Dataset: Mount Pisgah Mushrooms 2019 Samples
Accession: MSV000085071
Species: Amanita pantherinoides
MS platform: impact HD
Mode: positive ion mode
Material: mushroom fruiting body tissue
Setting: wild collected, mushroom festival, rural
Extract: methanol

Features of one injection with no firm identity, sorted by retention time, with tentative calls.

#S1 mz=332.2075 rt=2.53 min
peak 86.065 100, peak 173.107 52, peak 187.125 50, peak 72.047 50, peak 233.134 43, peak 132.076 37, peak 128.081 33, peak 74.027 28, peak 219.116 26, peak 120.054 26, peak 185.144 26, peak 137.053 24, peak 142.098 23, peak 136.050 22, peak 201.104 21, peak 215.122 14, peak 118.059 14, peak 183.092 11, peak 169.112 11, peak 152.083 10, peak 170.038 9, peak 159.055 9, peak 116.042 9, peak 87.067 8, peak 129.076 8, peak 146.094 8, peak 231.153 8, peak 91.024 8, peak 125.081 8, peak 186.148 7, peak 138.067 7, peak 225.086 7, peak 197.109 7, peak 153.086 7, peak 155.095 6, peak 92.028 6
Fragments with one fitting formula: 173.107 C11H13N2+, 128.081 C5H10N3O+.

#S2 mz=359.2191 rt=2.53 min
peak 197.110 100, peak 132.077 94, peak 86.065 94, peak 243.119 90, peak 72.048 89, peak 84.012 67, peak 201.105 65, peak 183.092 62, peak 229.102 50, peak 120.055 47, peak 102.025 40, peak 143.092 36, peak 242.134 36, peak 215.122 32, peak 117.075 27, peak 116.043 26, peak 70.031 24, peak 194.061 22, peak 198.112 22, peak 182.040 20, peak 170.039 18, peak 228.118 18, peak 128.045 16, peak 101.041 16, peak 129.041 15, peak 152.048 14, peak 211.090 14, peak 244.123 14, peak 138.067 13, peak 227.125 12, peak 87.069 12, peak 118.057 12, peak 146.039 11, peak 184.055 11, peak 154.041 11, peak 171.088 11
Fragments with one fitting formula: 143.092 C5H11N4O+.

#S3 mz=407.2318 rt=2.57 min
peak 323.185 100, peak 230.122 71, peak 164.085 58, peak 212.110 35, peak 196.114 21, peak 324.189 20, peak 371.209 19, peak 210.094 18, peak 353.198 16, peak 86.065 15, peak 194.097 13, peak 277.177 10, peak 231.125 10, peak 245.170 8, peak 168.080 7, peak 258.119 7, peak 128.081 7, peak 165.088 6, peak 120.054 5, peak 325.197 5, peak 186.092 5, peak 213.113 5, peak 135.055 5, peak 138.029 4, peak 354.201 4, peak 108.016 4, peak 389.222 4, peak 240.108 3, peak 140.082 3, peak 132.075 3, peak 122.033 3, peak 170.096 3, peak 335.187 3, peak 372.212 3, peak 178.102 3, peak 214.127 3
Neutral losses: 2 H2O to 371.209, 3 H2O to 353.198. Fragments with one fitting formula: 128.081 C5H10N3O+.

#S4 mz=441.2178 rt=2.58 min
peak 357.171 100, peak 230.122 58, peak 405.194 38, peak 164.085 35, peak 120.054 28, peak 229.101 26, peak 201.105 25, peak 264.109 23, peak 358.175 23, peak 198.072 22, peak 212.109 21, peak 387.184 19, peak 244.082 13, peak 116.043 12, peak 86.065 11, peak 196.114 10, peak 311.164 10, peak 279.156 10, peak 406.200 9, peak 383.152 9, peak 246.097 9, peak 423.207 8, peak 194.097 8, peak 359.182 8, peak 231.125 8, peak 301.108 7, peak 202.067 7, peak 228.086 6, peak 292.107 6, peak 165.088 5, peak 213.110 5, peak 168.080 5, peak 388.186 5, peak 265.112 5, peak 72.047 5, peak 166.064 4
Neutral losses: 2 H2O to 405.194, 3 H2O to 387.184.

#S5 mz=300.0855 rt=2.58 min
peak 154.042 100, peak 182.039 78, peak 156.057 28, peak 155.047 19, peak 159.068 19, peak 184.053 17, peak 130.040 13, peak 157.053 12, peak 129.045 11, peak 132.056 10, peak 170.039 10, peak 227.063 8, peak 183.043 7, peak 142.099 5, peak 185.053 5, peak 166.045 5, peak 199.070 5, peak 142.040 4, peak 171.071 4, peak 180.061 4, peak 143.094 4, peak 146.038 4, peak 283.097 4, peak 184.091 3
Fragments with one fitting formula: 132.056 C7H6N3+, 129.045 C8H5N2+.

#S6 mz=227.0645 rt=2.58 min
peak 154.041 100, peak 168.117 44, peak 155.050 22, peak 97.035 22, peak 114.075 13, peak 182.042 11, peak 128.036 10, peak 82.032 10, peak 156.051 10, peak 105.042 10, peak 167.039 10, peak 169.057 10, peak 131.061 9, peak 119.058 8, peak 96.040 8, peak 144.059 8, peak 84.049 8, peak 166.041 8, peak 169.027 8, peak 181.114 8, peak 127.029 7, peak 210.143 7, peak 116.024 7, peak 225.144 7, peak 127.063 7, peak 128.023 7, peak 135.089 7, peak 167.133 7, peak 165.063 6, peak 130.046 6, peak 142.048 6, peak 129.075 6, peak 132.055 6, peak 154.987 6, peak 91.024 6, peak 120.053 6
Neutral losses: CH3NO to 182.042. Fragments with one fitting formula: 132.055 C7H6N3+.

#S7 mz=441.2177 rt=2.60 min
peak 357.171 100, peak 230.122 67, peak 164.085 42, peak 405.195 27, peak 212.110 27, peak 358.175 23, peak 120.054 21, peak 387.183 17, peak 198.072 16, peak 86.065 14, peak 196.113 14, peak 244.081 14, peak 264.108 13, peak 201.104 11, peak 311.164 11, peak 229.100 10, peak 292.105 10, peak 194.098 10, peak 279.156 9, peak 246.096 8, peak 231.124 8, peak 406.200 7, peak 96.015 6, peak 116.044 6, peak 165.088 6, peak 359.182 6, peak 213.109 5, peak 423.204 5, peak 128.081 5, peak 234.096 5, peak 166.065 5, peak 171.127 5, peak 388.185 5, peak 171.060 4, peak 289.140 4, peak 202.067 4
Neutral losses: 2 H2O to 405.195, 3 H2O to 387.183.

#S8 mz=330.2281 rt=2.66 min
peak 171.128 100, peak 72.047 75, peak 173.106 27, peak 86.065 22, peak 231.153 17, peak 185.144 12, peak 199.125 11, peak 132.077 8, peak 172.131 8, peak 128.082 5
Best ion formula, uncertain: C17H32NO5+. A better scan would help confirm this. Some main peaks are unassigned, so the spectrum may be mixed.

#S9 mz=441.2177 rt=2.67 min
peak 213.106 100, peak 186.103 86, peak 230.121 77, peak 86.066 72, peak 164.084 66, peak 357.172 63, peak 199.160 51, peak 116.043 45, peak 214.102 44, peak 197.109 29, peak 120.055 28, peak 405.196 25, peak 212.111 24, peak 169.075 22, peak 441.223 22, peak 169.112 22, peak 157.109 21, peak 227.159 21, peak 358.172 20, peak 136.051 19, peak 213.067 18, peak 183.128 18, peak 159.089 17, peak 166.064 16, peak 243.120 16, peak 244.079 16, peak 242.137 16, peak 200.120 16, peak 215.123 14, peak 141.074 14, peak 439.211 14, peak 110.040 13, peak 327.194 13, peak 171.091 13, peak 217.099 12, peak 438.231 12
Neutral losses: 2 H2O to 405.196. Fragments with one fitting formula: 171.091 C11H11N2+.

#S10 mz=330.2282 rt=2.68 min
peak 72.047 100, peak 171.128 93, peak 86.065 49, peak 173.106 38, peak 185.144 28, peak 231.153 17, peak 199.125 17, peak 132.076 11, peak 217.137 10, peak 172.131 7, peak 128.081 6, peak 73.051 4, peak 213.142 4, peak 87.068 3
Best ion formula, uncertain: C17H32NO5+. A better scan would help confirm this. Some main peaks are unassigned, so the spectrum may be mixed.

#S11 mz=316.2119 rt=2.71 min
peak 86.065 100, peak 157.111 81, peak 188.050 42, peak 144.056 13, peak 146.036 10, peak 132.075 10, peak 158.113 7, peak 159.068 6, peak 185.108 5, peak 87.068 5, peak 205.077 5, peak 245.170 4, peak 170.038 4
Best ion formula, uncertain: C16H30NO5+. A better scan would help confirm this. Some main peaks are unassigned, so the spectrum may be mixed.

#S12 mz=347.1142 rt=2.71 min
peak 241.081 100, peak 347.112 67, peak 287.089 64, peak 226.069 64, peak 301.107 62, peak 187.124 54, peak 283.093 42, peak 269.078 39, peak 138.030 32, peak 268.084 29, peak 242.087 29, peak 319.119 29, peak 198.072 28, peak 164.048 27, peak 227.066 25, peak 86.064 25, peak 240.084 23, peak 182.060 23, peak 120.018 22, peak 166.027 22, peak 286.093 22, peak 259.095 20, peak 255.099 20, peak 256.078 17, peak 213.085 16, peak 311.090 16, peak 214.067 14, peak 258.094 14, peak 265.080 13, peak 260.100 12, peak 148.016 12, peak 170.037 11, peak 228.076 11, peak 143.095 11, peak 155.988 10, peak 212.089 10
Neutral losses: CO to 319.119. Fragments with one fitting formula: 138.030 C5H4N3O2+.

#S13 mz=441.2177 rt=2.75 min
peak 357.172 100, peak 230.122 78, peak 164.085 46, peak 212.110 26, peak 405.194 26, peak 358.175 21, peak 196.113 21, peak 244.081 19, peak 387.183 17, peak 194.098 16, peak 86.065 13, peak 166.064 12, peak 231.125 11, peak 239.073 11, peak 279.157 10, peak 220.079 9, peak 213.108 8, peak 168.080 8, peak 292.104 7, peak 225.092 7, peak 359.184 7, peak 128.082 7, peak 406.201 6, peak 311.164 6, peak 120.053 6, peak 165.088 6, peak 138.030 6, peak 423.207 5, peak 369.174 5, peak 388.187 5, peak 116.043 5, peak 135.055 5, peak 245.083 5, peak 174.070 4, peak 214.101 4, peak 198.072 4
Ranked ion formulas (unconfirmed): C20H33N4O5S+ (score 0.11, explains 87%). Neutral losses: 2 H2O to 405.194, 3 H2O to 387.183. Fragments with one fitting formula: 128.082 C5H10N3O+.

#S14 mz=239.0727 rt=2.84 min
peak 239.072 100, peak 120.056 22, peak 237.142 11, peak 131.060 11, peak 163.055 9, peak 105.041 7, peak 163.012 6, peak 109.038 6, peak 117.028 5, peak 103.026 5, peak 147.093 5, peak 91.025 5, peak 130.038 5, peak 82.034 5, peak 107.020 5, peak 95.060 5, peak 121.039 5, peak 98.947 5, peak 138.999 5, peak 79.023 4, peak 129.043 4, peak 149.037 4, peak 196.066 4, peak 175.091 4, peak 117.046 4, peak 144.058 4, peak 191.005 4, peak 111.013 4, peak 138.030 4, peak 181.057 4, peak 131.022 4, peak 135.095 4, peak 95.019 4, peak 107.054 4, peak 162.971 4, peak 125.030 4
Neutral losses: HNCO to 196.066. Fragments with one fitting formula: 163.055 C13H7+, 120.056 C6H6N3+.

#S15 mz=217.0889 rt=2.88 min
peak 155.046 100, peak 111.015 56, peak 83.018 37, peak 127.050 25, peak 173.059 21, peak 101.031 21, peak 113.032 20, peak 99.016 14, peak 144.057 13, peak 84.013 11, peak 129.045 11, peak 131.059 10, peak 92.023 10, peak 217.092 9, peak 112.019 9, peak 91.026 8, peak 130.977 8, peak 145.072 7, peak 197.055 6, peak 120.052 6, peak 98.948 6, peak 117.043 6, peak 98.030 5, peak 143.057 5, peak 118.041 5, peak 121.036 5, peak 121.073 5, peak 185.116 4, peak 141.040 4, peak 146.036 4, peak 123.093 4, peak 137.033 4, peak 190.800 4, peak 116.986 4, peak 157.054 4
Unassigned.
